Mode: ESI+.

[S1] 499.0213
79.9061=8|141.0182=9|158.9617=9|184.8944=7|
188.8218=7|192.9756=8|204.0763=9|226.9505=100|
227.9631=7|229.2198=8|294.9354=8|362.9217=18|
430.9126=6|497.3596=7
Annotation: Reads as inorganic or metal-containing ion. (p = 0.80). Observed at 10.1 min.

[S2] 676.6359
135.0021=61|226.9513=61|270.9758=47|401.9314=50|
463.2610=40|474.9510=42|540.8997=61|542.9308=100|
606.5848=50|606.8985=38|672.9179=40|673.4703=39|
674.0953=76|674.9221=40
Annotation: Reads as inorganic or metal-containing ion. (p = 0.65). Observed at 9.8 min.

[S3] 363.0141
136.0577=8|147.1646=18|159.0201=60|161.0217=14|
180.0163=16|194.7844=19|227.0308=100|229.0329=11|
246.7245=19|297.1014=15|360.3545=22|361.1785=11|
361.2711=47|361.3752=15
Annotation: Reads as inorganic or metal-containing ion. A better scan would help confirm this. (p = 0.52). Observed at 9.2 min.

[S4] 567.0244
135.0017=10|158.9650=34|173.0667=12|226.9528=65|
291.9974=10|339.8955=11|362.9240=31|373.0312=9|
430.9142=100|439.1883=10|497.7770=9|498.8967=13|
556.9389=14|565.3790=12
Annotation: Reads as inorganic or metal-containing ion. (p = 0.65). Observed at 9.8 min.

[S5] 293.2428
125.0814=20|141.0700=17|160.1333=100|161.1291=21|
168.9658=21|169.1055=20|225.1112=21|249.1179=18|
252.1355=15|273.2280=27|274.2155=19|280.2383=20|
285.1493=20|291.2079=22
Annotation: [M+H]+ of C14H32N2O4; probably Edetol, CC(O)CN(CCN(CC(C)O)CC(C)O)CC(C)O or a near isomer. Observed at 6.7 min.

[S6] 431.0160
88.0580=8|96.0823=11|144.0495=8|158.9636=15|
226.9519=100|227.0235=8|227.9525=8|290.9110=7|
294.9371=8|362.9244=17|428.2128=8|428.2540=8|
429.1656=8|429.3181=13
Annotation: Reads as inorganic or metal-containing ion. A better scan would help confirm this. (p = 0.67). Observed at 9.8 min.

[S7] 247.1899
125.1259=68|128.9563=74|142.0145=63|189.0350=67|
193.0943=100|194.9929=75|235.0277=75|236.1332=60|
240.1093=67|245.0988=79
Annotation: Best ion formula, uncertain: C13H27O4+. Much of the strong signal is not assigned to this ion. Observed at 4.6 min.

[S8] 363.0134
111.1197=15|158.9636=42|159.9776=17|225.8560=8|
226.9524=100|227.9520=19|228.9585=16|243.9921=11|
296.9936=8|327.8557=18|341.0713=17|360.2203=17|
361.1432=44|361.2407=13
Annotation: Reads as inorganic or metal-containing ion. A better scan would help confirm this. (p = 0.56). Observed at 9.3 min.

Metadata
Species named by the depositors: Homo sapiens
Acquired on: maXis
Dataset: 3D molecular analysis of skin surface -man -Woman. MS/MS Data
